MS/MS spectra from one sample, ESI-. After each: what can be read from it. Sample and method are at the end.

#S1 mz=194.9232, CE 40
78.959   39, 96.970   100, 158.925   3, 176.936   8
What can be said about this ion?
Likely inorganic or metal-containing ion. The spectrum may be mixed. RT 602 s.

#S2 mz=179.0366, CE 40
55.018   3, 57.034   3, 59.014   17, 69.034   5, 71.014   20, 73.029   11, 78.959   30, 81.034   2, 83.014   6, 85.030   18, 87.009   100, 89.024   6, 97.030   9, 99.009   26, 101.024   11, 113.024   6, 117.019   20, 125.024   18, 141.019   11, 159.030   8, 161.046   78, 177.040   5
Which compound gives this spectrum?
Small ions: 159.030 C6H7O5-, 125.024 C6H5O3-, 117.019 C4H5O4-, 101.024 C4H5O3-, 99.009 C4H3O3-, 97.030 C5H5O2-, 89.024 C3H5O3-, 87.009 C3H3O3-, 85.030 C4H5O2-, 83.014 C4H3O2-, 73.029 C3H5O2-, 71.014 C3H3O2-, 59.014 C2H3O2-. The spectrum may be mixed. RT 603 s.

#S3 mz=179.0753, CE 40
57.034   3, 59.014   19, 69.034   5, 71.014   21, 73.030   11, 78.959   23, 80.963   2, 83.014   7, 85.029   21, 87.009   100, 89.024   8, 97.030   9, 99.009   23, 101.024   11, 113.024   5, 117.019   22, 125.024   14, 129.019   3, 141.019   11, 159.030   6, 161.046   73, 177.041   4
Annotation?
Small ions: 89.024 C3H5O3-, 73.030 C3H5O2-, 59.014 C2H3O2-. The spectrum may be mixed. RT 603 s.

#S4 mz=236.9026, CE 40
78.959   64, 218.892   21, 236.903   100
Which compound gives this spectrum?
Likely inorganic or metal-containing ion. RT 604 s.

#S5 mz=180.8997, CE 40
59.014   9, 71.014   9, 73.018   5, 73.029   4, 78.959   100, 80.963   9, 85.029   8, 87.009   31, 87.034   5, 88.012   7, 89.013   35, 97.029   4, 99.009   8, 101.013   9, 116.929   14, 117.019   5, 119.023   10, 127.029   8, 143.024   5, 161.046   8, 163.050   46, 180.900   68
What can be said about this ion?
No confident match or formula. The spectrum may be mixed. RT 606 s.

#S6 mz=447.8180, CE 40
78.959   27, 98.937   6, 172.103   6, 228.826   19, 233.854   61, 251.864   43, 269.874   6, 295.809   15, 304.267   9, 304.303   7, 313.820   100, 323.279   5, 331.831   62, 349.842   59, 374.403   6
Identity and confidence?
Likely inorganic or metal-containing ion. RT 606 s.

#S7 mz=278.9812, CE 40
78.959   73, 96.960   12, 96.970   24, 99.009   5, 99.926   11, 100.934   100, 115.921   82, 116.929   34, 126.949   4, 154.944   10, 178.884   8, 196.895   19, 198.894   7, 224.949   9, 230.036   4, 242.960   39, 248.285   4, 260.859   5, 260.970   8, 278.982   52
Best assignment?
Likely inorganic or metal-containing ion. RT 607 s.

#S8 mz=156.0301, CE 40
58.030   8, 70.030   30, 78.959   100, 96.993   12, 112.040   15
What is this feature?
C6H6NO4-; most likely C6H7NO4 as [M-H]-. No structure assigned. Some main peaks are unassigned, so the spectrum may be mixed. RT 607 s.

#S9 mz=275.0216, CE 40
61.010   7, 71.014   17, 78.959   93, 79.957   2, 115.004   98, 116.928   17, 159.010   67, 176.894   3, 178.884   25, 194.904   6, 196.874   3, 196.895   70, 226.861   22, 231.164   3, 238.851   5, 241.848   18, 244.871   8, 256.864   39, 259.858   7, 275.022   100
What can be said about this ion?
Likely inorganic or metal-containing ion. The spectrum may be mixed. RT 608 s.

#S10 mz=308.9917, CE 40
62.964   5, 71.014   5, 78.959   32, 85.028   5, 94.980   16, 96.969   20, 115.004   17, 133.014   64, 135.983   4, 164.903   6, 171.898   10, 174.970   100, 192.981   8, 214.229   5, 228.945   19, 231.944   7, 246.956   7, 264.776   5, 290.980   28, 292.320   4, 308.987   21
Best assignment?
Precursor loses H2O to 290.980. Small ions: 115.004 C4H3O4-, 71.014 C3H3O2-. RT 612 s.

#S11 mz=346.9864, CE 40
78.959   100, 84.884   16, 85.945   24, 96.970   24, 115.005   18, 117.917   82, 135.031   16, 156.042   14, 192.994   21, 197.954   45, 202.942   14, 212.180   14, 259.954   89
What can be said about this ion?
Likely inorganic or metal-containing ion. RT 614 s.

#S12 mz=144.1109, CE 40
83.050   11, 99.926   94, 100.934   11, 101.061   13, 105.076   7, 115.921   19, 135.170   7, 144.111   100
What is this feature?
Ion formula probably C8H15O2-. The selected precursor is its M+1 isotope peak. RT 614 s.

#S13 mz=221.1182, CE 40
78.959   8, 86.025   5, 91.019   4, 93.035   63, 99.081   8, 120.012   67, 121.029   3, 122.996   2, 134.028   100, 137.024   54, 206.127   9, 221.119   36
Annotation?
C13H17O3-; most likely C13H18O3 as [M-H]-. No structure assigned. The spectrum may be mixed. RT 615 s.

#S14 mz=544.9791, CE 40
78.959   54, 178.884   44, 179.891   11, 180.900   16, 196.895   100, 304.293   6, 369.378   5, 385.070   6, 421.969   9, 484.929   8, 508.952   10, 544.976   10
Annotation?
Likely inorganic or metal-containing ion. RT 615 s.

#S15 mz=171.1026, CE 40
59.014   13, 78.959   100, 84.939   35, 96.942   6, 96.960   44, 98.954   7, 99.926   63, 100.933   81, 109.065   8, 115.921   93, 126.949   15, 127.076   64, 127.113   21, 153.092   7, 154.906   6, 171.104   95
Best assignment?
Ion formula probably C9H15O3-. The spectrum may be mixed. RT 616 s.

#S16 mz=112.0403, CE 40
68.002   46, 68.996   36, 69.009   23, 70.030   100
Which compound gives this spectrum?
C5H6NO2-; most likely C5H7NO2 as [M-H]-. No structure assigned. The spectrum may be mixed. RT 618 s.

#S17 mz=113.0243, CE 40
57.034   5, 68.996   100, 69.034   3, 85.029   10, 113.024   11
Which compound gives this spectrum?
C5H5O3-; most likely C5H6O3 as [M-H]-. No structure assigned. Some main peaks are unassigned, so the spectrum may be mixed. The spectrum may be mixed. RT 619 s.

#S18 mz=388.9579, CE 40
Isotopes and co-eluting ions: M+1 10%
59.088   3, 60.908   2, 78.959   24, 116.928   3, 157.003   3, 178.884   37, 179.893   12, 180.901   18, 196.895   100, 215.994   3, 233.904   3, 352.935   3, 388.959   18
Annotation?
Likely inorganic or metal-containing ion. RT 621 s.

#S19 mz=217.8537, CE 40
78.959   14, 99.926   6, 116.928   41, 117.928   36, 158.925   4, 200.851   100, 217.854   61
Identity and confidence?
Likely inorganic or metal-containing ion. RT 622 s.

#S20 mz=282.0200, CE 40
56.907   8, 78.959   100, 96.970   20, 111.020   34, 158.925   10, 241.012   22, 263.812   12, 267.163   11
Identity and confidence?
Likely inorganic or metal-containing ion. RT 622 s.

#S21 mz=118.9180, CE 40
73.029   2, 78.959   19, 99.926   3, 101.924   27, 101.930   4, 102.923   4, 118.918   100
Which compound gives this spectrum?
Likely inorganic or metal-containing ion. The spectrum may be mixed. RT 623 s.

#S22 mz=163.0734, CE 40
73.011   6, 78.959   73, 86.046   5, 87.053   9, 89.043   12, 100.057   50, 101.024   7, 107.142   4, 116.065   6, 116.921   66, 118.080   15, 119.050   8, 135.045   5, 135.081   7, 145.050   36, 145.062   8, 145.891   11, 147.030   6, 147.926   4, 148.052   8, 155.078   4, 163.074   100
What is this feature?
Small ions: 101.024 C4H5O3-. The spectrum may be mixed. RT 624 s.

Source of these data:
Mass spectrometer: Thermo Q Exactive HF-X Orbitrap
Method: data-dependent MS/MS, negative mode
Run type: pooled QC
This injection: material: Brain; chromatography: HILIC; SeQuant ZIC- pHILIC (150 x 2.1mm,5um)
Dataset: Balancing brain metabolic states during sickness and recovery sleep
